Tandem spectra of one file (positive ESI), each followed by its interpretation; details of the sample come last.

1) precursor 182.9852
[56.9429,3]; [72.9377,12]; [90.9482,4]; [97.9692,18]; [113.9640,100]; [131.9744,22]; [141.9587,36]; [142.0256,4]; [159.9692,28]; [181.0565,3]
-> Likely inorganic or metal-containing ion. (p = 0.80). Observed at 3.9 min.

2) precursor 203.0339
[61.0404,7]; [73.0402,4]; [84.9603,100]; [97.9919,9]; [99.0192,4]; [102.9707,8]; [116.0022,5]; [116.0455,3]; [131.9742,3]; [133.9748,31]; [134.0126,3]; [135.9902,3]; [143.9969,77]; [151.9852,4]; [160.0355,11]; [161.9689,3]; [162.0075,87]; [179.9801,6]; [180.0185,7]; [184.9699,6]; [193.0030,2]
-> Probably not a sample metabolite as such: calcium adduct ion, CaC5H11N2O4+. (p = 0.66). Observed at 3.9 min.

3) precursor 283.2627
[55.0549,7] = C4H7+; [57.0706,8] = C4H9+; [59.0711,5]; [67.0550,5] = C5H7+; [69.0705,12] = C5H9+; [70.0985,6]; [75.0438,5] = C3H7O2+; [81.0706,19] = C6H9+; [83.0862,16] = C6H11+; [95.0860,18] = C7H11+; [97.1015,9] = C7H13+; [109.1017,16] = C8H13+; [121.1014,9] = C9H13+; [123.1173,8] = C9H15+; [135.1169,15] = C10H15+; [149.1326,9] = C11H17+; [213.1667,6]; [241.8855,6]; [247.2420,11] = C18H31+; [265.0085,8]; [265.2522,12]; [271.2624,5]; [283.2631,100] = C18H35O2+ precursor
-> A weak lead: FA 18:1, C18H34O2, [M+H]+. A better scan would help confirm this. (p = 0.68). Observed at 3.9 min.

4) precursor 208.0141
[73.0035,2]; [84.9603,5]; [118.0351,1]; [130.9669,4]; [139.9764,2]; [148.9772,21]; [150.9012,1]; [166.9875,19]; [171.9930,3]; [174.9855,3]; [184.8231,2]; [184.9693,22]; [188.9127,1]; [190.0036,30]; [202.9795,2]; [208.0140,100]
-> Likely inorganic or metal-containing ion. (p = 0.80). Observed at 3.9 min.

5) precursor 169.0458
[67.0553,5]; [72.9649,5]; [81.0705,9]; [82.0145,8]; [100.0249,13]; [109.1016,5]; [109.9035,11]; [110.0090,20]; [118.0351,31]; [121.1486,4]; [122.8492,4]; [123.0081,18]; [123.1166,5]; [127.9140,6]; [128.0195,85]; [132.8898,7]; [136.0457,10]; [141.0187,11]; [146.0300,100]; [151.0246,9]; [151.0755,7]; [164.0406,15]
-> Probably not a sample metabolite as such: magnesium adduct ion, MgC5H9N2O3+. A better scan would help confirm this. (p = 0.91). Observed at 4.0 min.

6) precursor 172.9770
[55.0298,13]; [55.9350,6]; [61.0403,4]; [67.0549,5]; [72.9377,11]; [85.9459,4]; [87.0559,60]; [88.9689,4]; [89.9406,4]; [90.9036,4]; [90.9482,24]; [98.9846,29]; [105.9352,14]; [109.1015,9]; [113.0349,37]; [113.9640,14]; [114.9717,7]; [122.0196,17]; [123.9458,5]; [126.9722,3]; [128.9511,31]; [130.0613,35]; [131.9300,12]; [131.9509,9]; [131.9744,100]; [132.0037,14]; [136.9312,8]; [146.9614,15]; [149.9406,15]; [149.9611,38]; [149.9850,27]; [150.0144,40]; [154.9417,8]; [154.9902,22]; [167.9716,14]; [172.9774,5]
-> Probably not a sample metabolite as such: iron adduct ion, FeC4H7NO3+. (p = 0.93). Observed at 3.9 min.

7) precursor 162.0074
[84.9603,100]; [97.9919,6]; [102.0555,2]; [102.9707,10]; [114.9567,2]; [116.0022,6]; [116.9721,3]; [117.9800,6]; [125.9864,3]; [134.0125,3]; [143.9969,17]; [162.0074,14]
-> Likely inorganic or metal-containing ion. (p = 0.80). Observed at 4.0 min.

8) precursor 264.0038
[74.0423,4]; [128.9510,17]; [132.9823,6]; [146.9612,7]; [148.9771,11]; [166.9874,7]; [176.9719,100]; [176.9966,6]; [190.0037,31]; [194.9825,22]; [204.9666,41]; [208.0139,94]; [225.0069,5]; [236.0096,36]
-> Likely inorganic or metal-containing ion. (p = 0.80). Observed at 3.9 min.

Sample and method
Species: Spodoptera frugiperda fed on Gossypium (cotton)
Acquired on: Q Exactive
Preparation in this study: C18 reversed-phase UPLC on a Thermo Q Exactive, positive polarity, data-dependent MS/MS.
Run details: material: larval faeces; method: C18 reversed phase UPLC, positive mode, Q Exactive
Title: Massive Cotton pos gutcontent faeces
